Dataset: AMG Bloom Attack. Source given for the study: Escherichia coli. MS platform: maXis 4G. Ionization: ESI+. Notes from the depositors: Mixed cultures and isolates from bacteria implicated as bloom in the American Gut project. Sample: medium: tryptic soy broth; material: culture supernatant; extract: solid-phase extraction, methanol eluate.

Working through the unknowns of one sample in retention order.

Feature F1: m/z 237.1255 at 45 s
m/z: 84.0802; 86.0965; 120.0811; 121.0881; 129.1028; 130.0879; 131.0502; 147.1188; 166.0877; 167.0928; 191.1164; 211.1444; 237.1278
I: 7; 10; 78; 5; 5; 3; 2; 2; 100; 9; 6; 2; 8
Likely formula C12H16N2O3 ([M+H]+, ion C12H17N2O3+).

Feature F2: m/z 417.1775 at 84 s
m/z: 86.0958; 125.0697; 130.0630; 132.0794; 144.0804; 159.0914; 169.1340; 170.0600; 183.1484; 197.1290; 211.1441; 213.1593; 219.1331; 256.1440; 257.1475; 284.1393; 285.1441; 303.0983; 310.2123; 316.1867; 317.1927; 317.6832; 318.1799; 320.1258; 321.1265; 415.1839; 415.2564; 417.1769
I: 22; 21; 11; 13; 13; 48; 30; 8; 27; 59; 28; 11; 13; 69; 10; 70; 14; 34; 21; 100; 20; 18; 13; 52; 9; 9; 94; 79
Likely O=C(O)CC(NC(=O)C(Cc1c[nH]c2ccccc12)NC(=O)C1CCCN1)C(=O)O or a close isomer (C20H24N4O6, [M+H]+). Confidence 0.77.
Annotated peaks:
  m/z 86.0958 C5H12N+
  m/z 125.0697 C6H9N2O+
  m/z 132.0794 C9H10N+
  m/z 144.0804 C10H10N+
  m/z 159.0914 C10H11N2+
  m/z 169.1340 C9H17N2O+
  m/z 170.0600 C11H8NO+
  m/z 183.1484 C10H19N2O+
  m/z 197.1290 C10H17N2O2+
  m/z 211.1441 C11H19N2O2+
  m/z 219.1331 C9H19N2O4+ (C11H6N2O2 lost)
  m/z 256.1440 C15H18N3O+ (C5H7NO5 lost)
  m/z 284.1393 C16H18N3O2+ (C4H7NO4 lost)
  m/z 303.0983 C15H15N2O5+ (C5H10N2O lost)
  m/z 318.1799 C17H24N3O3+ (C3HNO3 lost)
  m/z 417.1769 C20H25N4O6+ precursor
Structure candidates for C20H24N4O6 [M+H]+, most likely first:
  O=C(O)CC(NC(=O)C(Cc1c[nH]c2ccccc12)NC(=O)C1CCCN1)C(=O)O (0.77)
  something else (0.23)

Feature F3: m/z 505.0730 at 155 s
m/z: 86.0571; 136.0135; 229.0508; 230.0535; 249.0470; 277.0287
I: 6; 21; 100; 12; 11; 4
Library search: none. Candidate ion formulas, none certain: C13H23N4O13P2+ (100% of fragment height).

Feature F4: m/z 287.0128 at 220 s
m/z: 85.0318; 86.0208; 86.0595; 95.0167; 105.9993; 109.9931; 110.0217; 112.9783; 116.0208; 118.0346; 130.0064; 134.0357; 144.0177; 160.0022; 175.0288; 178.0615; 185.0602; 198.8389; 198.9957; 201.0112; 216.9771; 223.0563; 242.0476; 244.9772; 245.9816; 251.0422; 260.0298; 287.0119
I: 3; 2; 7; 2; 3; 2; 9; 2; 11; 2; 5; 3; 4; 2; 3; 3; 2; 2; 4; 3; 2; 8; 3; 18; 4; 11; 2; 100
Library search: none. No confident formula. Mass differences fit C3H2O3 to 201.0112. By mass alone: 86.0595 C4H8NO+.

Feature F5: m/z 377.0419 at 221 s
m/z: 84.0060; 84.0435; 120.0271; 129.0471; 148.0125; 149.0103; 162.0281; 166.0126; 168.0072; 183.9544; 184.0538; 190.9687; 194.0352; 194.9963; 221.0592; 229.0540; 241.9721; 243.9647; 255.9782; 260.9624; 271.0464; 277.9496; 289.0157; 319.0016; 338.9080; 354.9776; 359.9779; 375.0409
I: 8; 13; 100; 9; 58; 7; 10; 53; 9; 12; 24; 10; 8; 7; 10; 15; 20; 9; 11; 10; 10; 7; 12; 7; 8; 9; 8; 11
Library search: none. Candidate ion formulas, none certain: C11H15N4O7P2+ (92% of fragment height).

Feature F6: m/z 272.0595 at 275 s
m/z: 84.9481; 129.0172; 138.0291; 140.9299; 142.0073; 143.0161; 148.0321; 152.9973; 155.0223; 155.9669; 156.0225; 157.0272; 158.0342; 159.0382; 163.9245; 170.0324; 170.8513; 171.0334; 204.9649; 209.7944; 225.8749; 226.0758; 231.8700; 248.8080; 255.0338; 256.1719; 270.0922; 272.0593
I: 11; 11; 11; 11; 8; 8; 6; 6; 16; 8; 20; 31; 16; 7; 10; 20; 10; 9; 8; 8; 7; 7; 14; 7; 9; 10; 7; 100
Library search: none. No confident formula. Mass differences fit NH3 to 255.0338, C5H7NO3 to 143.0161.

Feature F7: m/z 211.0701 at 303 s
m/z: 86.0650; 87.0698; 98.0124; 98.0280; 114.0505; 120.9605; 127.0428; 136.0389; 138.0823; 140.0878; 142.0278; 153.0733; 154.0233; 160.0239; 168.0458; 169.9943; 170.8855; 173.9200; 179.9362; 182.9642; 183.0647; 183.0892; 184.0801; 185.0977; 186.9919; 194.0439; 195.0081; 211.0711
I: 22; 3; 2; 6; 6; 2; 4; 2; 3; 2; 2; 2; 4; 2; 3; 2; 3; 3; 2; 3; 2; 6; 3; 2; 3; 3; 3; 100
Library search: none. No confident formula. Mass differences fit NH3 to 194.0439.

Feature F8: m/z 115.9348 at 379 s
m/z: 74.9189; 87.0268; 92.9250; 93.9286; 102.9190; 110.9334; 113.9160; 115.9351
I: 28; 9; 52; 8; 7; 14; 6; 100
Reads as inorganic or metal-containing ion. Confidence 0.80.

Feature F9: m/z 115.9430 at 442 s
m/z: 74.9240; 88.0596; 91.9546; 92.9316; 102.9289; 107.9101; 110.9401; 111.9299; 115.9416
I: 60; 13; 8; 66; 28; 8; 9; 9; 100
Reads as inorganic or metal-containing ion. Confidence 0.80.

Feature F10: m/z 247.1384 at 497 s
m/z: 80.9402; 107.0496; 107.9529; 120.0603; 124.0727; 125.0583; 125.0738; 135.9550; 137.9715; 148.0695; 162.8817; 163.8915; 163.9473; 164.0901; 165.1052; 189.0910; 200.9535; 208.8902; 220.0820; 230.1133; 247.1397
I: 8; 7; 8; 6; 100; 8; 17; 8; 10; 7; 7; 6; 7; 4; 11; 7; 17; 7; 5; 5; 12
The ion at 124.0727 would be the monomer if this is a proton-bound dimer. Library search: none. Candidate ion formulas, none certain: C9H19N4O4+ (31% of fragment height).
